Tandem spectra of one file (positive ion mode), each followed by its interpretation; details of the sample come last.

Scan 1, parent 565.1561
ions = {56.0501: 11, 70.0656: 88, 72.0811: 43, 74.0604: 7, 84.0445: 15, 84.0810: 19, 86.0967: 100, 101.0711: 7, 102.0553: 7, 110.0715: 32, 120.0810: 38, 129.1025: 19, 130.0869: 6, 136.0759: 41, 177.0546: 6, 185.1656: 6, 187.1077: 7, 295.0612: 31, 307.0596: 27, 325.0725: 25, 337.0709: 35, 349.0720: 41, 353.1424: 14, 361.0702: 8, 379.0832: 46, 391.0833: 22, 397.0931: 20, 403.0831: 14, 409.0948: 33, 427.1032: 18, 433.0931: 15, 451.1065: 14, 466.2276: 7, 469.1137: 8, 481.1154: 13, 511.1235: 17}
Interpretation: Losses from the precursor: 3 H2O to 511.1235. By mass alone: 136.0759 C8H10NO+, 130.0869 C6H12NO2+, 120.0810 C8H10N+, 110.0715 C5H8N3+, 102.0553 C4H8NO2+, 101.0711 C4H9N2O+, 86.0967 C5H12N+, 84.0810 C5H10N+, 84.0445 C4H6NO+, 74.0604 C3H8NO+, 72.0811 C4H10N+, 70.0656 C4H8N+, 56.0501 C3H6N+. Often a marker: 136.0759 (tyrosine immonium), 120.0810 (phenylalanine immonium), 110.0715 (histidine immonium); isomers are possible. No formula scored well. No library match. Retention 2.6 min.

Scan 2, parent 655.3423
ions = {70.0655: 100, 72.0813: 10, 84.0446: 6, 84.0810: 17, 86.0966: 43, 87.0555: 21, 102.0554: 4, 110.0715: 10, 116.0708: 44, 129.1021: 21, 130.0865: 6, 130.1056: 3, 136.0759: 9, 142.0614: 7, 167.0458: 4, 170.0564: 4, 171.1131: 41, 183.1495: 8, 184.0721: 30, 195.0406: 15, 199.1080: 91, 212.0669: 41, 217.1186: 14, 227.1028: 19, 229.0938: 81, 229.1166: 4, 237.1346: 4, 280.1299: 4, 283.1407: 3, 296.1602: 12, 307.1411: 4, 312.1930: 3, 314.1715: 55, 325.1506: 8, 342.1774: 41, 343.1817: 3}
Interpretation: By mass alone: 171.1131 C8H15N2O2+, 142.0614 C5H8N3O2+, 136.0759 C8H10NO+, 130.0865 C6H12NO2+, 116.0708 C5H10NO2+, 110.0715 C5H8N3+, 87.0555 C3H7N2O+, 86.0966 C5H12N+, 84.0810 C5H10N+, 84.0446 C4H6NO+, 72.0813 C4H10N+, 70.0655 C4H8N+. Often a marker: 84.0810 (lysine or pipecolate immonium), 70.0655 (proline immonium); isomers are possible. No formula scored well. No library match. Retention 2.5 min.

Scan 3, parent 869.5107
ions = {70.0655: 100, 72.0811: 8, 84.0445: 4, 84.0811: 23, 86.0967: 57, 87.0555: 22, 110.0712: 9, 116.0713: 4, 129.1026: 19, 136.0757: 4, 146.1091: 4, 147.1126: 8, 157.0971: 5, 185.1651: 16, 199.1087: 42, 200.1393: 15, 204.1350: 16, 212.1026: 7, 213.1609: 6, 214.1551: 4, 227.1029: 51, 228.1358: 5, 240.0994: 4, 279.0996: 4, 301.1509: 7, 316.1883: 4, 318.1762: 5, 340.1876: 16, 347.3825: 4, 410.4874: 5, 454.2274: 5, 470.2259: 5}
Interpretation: Likely formula C39H68N10O12 ([M+H]+, ion C39H69N10O12+). Retention 2.5 min.
Peak formulas, by exact mass: m/z 70.0655 C4H8N+; m/z 72.0811 C4H10N+; m/z 84.0445 C4H6NO+; m/z 84.0811 C5H10N+; m/z 86.0967 C5H12N+; m/z 87.0555 C3H7N2O+; m/z 110.0712 C5H8N3+; m/z 136.0757 C8H10NO+; m/z 147.1126 C6H15N2O2+; m/z 157.0971 C7H13N2O2+; m/z 185.1651 C10H21N2O+; m/z 199.1087 C9H15N2O3+; m/z 200.1393 C9H18N3O2+; m/z 204.1350 C8H18N3O3+; m/z 212.1026 C9H14N3O3+; m/z 213.1609 C11H21N2O2+; m/z 214.1551 C10H20N3O2+; m/z 227.1029 C10H15N2O4+

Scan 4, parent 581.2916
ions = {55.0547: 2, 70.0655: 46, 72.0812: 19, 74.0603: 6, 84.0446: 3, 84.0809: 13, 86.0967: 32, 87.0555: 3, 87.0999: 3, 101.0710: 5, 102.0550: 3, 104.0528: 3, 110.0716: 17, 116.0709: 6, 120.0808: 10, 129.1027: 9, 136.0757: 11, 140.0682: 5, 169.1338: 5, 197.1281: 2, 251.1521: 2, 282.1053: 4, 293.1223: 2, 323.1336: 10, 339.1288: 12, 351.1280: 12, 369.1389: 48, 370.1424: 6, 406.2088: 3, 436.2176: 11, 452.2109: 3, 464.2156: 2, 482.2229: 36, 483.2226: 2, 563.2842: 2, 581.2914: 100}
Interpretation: By mass alone: 169.1338 C9H17N2O+, 120.0808 C8H10N+, 116.0709 C5H10NO2+, 110.0716 C5H8N3+, 102.0550 C4H8NO2+, 101.0710 C4H9N2O+, 87.0555 C3H7N2O+, 86.0967 C5H12N+, 84.0809 C5H10N+, 84.0446 C4H6NO+, 74.0603 C3H8NO+, 72.0812 C4H10N+, 70.0655 C4H8N+. Often a marker: 120.0808 (phenylalanine immonium), 110.0716 (histidine immonium), 86.0967 (leucine or isoleucine immonium); isomers are possible. Tentative formulas, best first: C24H42N6NaO9+ (score 0.17, explains 100%). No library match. Retention 2.5 min.

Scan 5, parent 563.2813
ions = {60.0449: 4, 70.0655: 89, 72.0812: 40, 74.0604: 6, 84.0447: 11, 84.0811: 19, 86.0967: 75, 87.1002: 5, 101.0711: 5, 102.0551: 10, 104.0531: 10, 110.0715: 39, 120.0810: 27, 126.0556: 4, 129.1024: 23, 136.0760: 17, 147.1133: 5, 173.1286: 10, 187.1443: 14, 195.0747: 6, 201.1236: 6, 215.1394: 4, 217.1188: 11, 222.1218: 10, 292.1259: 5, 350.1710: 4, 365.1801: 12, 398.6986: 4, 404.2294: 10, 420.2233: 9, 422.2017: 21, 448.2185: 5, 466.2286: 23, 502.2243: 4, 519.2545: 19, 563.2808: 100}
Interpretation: Best ion formula, uncertain: C24H40N6NaO8+. Retention 2.5 min.
Peak formulas, by exact mass: m/z 60.0449 C2H6NO+; m/z 70.0655 C4H8N+; m/z 72.0812 C4H10N+; m/z 74.0604 C3H8NO+; m/z 84.0447 C4H6NO+; m/z 84.0811 C5H10N+; m/z 86.0967 C5H12N+; m/z 101.0711 C4H9N2O+; m/z 102.0551 C4H8NO2+; m/z 110.0715 C5H8N3+; m/z 120.0810 C8H10N+; m/z 126.0556 C6H8NO2+; m/z 136.0760 C8H10NO+; m/z 147.1133 C6H15N2O2+; m/z 173.1286 C8H17N2O2+; m/z 187.1443 C9H19N2O2+; m/z 195.0747 C7H12N2NaO3+; m/z 201.1236 C9H17N2O3+; m/z 215.1394 C10H19N2O3+; m/z 217.1188 C9H17N2O4+; m/z 222.1218 C9H17N3NaO2+; m/z 292.1259 C9H18N5O6+; m/z 350.1710 C17H24N3O5+; m/z 422.2017 C17H29N5NaO6+; m/z 519.2545 C22H36N6NaO7+; m/z 563.2808 precursor

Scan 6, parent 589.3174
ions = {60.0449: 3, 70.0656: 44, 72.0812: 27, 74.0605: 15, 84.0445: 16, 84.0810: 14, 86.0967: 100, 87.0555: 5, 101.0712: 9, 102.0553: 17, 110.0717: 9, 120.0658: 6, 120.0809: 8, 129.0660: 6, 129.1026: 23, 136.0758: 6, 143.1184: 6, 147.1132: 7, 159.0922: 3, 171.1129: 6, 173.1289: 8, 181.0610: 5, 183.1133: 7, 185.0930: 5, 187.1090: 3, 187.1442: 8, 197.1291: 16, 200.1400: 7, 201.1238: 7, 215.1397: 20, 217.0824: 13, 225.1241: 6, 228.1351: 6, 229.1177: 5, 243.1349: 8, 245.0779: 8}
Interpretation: By mass alone: 173.1289 C8H17N2O2+, 147.1132 C6H15N2O2+, 143.1184 C7H15N2O+, 136.0758 C8H10NO+, 129.0660 C5H9N2O2+, 120.0809 C8H10N+, 120.0658 C4H10NO3+, 102.0553 C4H8NO2+, 101.0712 C4H9N2O+, 87.0555 C3H7N2O+, 86.0967 C5H12N+, 84.0810 C5H10N+, 84.0445 C4H6NO+, 74.0605 C3H8NO+, 72.0812 C4H10N+, 70.0656 C4H8N+. Often a marker: 86.0967 (leucine or isoleucine immonium), 84.0445 (glutamate or glutamine fragment), 70.0656 (proline immonium); isomers are possible. Tentative formulas, best first: C24H49N2O14+ (score 0.13, explains 96%). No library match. Retention 2.5 min.

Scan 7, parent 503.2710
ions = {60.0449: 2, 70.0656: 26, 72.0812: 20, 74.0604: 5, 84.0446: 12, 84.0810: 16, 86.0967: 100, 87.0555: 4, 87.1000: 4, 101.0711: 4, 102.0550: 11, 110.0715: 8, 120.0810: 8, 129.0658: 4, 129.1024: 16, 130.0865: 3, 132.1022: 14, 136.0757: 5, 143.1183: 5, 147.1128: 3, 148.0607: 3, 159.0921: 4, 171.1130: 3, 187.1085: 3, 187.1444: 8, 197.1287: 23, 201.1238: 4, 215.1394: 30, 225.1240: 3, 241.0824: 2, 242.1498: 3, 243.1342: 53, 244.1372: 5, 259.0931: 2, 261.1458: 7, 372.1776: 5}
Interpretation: Likely formula C22H38N4O9 ([M+H]+, ion C22H39N4O9+). Retention 2.5 min.
Peak formulas, by exact mass: m/z 70.0656 C4H8N+; m/z 72.0812 C4H10N+; m/z 74.0604 C3H8NO+; m/z 84.0446 C4H6NO+; m/z 84.0810 C5H10N+; m/z 86.0967 C5H12N+; m/z 101.0711 C4H9N2O+; m/z 102.0550 C4H8NO2+; m/z 110.0715 C5H8N3+; m/z 120.0810 C8H10N+; m/z 129.0658 C5H9N2O2+; m/z 132.1022 C6H14NO2+; m/z 136.0757 C8H10NO+; m/z 143.1183 C7H15N2O+; m/z 187.1444 C9H19N2O2+; m/z 197.1287 C10H17N2O2+; m/z 215.1394 C10H19N2O3+; m/z 243.1342 C11H19N2O4+; m/z 261.1458 C11H21N2O5+; m/z 372.1776 C16H26N3O7+
Candidates for C22H38N4O9 [M+H]+, with the chance of each: 13% CC(C)CC(N)C(=O)NC(CCC(=O)O)C(=O)NC(CCC(=O)O)C(=O)NC(CC(C)C)C(=O)O; 87% not listed

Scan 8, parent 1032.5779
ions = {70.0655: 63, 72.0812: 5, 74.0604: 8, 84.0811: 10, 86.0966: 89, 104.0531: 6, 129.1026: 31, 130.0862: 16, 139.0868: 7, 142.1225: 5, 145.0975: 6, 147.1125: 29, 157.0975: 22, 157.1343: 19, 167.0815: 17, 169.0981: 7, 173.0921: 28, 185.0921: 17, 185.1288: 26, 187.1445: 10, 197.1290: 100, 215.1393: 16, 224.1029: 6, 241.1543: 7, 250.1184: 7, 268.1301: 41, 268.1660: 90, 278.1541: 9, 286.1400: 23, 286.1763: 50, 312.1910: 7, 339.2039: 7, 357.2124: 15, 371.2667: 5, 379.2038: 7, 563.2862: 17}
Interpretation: By mass alone: 173.0921 C7H13N2O3+, 157.1343 C8H17N2O+, 157.0975 C7H13N2O2+, 147.1125 C6H15N2O2+, 145.0975 C6H13N2O2+, 139.0868 C7H11N2O+, 86.0966 C5H12N+, 84.0811 C5H10N+, 74.0604 C3H8NO+, 70.0655 C4H8N+. Often a marker: 86.0966 (leucine or isoleucine immonium), 70.0655 (proline immonium); isomers are possible. No formula scored well. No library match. Retention 2.6 min.

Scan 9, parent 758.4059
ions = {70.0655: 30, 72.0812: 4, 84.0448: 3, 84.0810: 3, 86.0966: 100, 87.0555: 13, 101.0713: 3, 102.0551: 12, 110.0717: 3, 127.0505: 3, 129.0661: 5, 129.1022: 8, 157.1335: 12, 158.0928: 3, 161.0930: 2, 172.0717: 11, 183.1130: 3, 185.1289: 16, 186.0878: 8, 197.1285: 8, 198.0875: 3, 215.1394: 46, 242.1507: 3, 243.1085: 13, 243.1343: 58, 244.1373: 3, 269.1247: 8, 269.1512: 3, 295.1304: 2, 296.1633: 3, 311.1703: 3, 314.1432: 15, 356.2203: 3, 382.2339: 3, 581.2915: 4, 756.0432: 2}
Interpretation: Likely formula C32H55N9O12 ([M+H]+, ion C32H56N9O12+). Retention 2.6 min.
Peak formulas, by exact mass: m/z 70.0655 C4H8N+; m/z 72.0812 C4H10N+; m/z 86.0966 C5H12N+; m/z 87.0555 C3H7N2O+; m/z 102.0551 C4H8NO2+; m/z 129.0661 C5H9N2O2+; m/z 157.1335 C8H17N2O+; m/z 172.0717 C6H10N3O3+; m/z 185.1289 C9H17N2O2+; m/z 186.0878 C7H12N3O3+; m/z 197.1285 C10H17N2O2+; m/z 215.1394 C10H19N2O3+; m/z 243.1343 C11H19N2O4+; m/z 314.1432 C7H20N7O7+

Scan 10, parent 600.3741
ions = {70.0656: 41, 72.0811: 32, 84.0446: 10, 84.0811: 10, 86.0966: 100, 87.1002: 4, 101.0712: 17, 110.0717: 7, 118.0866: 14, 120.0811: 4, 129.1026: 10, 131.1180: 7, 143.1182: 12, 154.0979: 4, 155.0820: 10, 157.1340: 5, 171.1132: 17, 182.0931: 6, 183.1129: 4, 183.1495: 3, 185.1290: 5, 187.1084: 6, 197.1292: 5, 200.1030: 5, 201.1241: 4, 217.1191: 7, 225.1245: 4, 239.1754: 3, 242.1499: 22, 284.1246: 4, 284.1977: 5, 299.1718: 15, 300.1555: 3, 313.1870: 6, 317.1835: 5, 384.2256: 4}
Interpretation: Likely formula C27H49N7O8 ([M+H]+, ion C27H50N7O8+). Retention 2.6 min.
Peak formulas, by exact mass: m/z 70.0656 C4H8N+; m/z 72.0811 C4H10N+; m/z 84.0446 C4H6NO+; m/z 84.0811 C5H10N+; m/z 86.0966 C5H12N+; m/z 101.0712 C4H9N2O+; m/z 110.0717 C5H8N3+; m/z 118.0866 C5H12NO2+; m/z 120.0811 C8H10N+; m/z 131.1180 C6H15N2O+; m/z 143.1182 C7H15N2O+; m/z 154.0979 C7H12N3O+; m/z 155.0820 C7H11N2O2+; m/z 157.1340 C8H17N2O+; m/z 171.1132 C8H15N2O2+; m/z 182.0931 C8H12N3O2+; m/z 185.1290 C9H17N2O2+; m/z 187.1084 C8H15N2O3+; m/z 197.1292 C10H17N2O2+; m/z 200.1030 C8H14N3O3+; m/z 242.1499 C11H20N3O3+; m/z 284.1977 C14H26N3O3+; m/z 317.1835 C13H25N4O5+

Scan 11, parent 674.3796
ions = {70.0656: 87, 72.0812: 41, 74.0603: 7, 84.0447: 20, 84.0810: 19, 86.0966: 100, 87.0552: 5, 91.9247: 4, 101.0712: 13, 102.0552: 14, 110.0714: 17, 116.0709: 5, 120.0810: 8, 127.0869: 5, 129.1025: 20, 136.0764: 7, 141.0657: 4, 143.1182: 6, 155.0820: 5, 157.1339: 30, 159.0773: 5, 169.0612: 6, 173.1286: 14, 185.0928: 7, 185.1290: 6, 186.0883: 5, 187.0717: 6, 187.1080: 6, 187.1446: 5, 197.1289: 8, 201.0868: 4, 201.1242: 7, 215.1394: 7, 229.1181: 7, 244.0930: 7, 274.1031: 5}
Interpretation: By mass alone: 169.0612 C7H9N2O3+, 157.1339 C8H17N2O+, 143.1182 C7H15N2O+, 136.0764 C8H10NO+, 120.0810 C8H10N+, 116.0709 C5H10NO2+, 110.0714 C5H8N3+, 102.0552 C4H8NO2+, 101.0712 C4H9N2O+, 87.0552 C3H7N2O+, 86.0966 C5H12N+, 84.0810 C5H10N+, 84.0447 C4H6NO+, 74.0603 C3H8NO+, 72.0812 C4H10N+, 70.0656 C4H8N+. Often a marker: 110.0714 (histidine immonium), 86.0966 (leucine or isoleucine immonium), 84.0810 (lysine or pipecolate immonium); isomers are possible. No formula scored well. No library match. Retention 2.6 min.

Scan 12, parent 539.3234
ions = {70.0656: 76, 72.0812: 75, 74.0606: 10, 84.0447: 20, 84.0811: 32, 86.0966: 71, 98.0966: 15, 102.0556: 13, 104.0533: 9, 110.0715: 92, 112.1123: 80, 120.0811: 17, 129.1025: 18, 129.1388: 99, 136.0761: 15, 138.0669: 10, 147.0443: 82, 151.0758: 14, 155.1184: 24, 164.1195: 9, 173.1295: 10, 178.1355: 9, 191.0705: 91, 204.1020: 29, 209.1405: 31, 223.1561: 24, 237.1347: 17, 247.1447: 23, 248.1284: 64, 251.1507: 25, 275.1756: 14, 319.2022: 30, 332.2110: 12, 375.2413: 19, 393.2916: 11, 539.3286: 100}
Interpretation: By mass alone: 155.1184 C8H15N2O+, 136.0761 C8H10NO+, 129.1388 C7H17N2+, 120.0811 C8H10N+, 112.1123 C7H14N+, 110.0715 C5H8N3+, 102.0556 C4H8NO2+, 98.0966 C6H12N+, 86.0966 C5H12N+, 84.0811 C5H10N+, 84.0447 C4H6NO+, 74.0606 C3H8NO+, 72.0812 C4H10N+, 70.0656 C4H8N+. Often a marker: 136.0761 (tyrosine immonium), 120.0811 (phenylalanine immonium), 110.0715 (histidine immonium); isomers are possible. Tentative formulas, best first: C30H43N4O5+ (score 0.11, explains 100%). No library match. Retention 2.6 min.

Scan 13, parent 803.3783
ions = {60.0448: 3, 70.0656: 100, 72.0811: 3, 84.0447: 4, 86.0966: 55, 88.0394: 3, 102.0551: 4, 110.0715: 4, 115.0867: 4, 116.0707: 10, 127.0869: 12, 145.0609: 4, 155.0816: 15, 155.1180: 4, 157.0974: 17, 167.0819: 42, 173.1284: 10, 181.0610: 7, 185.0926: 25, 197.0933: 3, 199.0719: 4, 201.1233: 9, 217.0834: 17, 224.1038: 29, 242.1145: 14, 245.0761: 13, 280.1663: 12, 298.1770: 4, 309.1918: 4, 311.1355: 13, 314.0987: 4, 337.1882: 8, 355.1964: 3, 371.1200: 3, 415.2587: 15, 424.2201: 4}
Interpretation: Best ion formula, uncertain: C33H55N8O15+. Likely class: Polypeptides. Retention 2.6 min.
Peak formulas, by exact mass: m/z 70.0656 C4H8N+; m/z 86.0966 C5H12N+; m/z 102.0551 C4H8NO2+; m/z 110.0715 C5H8N3+; m/z 115.0867 C5H11N2O+; m/z 116.0707 C5H10NO2+; m/z 127.0869 C6H11N2O+; m/z 145.0609 C5H9N2O3+; m/z 155.0816 C7H11N2O2+; m/z 157.0974 C7H13N2O2+; m/z 167.0819 C8H11N2O2+; m/z 173.1284 C8H17N2O2+; m/z 181.0610 C8H9N2O3+; m/z 185.0926 C8H13N2O3+; m/z 199.0719 C8H11N2O4+; m/z 201.1233 C9H17N2O3+; m/z 217.0834 C9H9N6O+; m/z 224.1038 C10H14N3O3+; m/z 245.0761 C7H11N5O5+•; m/z 280.1663 C14H22N3O3+

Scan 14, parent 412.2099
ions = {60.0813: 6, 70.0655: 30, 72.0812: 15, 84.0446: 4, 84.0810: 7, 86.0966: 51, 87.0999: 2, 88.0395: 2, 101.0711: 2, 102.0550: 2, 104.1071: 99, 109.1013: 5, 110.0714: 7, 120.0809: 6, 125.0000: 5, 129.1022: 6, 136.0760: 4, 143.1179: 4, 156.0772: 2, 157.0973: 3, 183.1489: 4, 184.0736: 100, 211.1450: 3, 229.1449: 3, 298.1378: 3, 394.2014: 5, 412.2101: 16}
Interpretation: Best ion formula, uncertain: C17H35NO8P+. Retention 2.6 min.
Peak formulas, by exact mass: m/z 60.0813 C3H10N+; m/z 70.0655 C4H8N+; m/z 72.0812 C4H10N+; m/z 84.0810 C5H10N+; m/z 86.0966 C5H12N+; m/z 104.1071 C5H14NO+; m/z 109.1013 C8H13+; m/z 120.0809 C8H10N+; m/z 125.0000 C2H6O4P+; m/z 136.0760 C8H10NO+; m/z 184.0736 C5H15NO4P+; m/z 394.2014 C17H33NO7P+; m/z 412.2101 precursor

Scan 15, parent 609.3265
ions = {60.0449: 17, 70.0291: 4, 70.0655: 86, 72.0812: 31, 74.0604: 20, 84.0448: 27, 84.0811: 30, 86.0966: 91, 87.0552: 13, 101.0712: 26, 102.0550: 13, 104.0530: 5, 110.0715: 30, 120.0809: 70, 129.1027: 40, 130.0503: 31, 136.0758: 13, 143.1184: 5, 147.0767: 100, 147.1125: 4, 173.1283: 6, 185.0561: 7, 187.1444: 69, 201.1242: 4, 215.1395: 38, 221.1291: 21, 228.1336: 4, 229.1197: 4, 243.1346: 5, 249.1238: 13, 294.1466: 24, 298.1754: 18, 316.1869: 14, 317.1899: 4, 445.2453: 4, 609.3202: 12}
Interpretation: Likely formula C28H44N6O9 ([M+H]+, ion C28H45N6O9+). A better scan would help confirm this. Retention 2.6 min.
Peak formulas, by exact mass: m/z 60.0449 C2H6NO+; m/z 70.0291 C3H4NO+; m/z 70.0655 C4H8N+; m/z 72.0812 C4H10N+; m/z 74.0604 C3H8NO+; m/z 84.0448 C4H6NO+; m/z 84.0811 C5H10N+; m/z 86.0966 C5H12N+; m/z 87.0552 C3H7N2O+; m/z 101.0712 C4H9N2O+; m/z 102.0550 C4H8NO2+; m/z 110.0715 C5H8N3+; m/z 120.0809 C8H10N+; m/z 130.0503 C5H8NO3+; m/z 136.0758 C8H10NO+; m/z 143.1184 C7H15N2O+; m/z 147.0767 C5H11N2O3+; m/z 147.1125 C6H15N2O2+; m/z 173.1283 C8H17N2O2+; m/z 185.0561 C7H9N2O4+; m/z 187.1444 C9H19N2O2+; m/z 201.1242 C9H17N2O3+; m/z 215.1395 C10H19N2O3+; m/z 221.1291 C12H17N2O2+; m/z 243.1346 C11H19N2O4+; m/z 249.1238 C13H17N2O3+; m/z 316.1869 C14H26N3O5+; m/z 609.3202 precursor

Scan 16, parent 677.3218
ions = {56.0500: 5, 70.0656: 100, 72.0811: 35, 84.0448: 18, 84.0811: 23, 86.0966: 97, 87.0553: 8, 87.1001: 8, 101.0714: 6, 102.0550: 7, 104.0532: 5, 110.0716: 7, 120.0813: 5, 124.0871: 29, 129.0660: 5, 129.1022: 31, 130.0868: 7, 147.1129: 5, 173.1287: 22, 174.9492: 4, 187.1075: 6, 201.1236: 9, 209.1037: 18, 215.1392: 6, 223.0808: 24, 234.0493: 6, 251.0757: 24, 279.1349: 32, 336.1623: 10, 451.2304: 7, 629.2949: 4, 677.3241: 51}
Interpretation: Best ion formula, uncertain: C28H46N8NaO10+. Another ion of the same compound would help confirm this. Retention 2.5 min.
Peak formulas, by exact mass: m/z 56.0500 C3H6N+; m/z 70.0656 C4H8N+; m/z 72.0811 C4H10N+; m/z 84.0448 C4H6NO+; m/z 84.0811 C5H10N+; m/z 86.0966 C5H12N+; m/z 87.0553 C3H7N2O+; m/z 101.0714 C4H9N2O+; m/z 102.0550 C4H8NO2+; m/z 110.0716 C5H8N3+; m/z 120.0813 C8H10N+; m/z 124.0871 C6H10N3+; m/z 129.0660 C5H9N2O2+; m/z 130.0868 C6H12NO2+; m/z 147.1129 C6H15N2O2+; m/z 173.1287 C8H17N2O2+; m/z 187.1075 C8H15N2O3+; m/z 201.1236 C9H17N2O3+; m/z 209.1037 C9H13N4O2+; m/z 215.1392 C10H19N2O3+; m/z 677.3241 precursor

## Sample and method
Sample origin: Mus musculus
MS platform: Q Exactive
Method: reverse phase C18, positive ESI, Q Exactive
Extract: methanol-water (1:1)
Data set: ABX 3D Mouse Plates 1-16
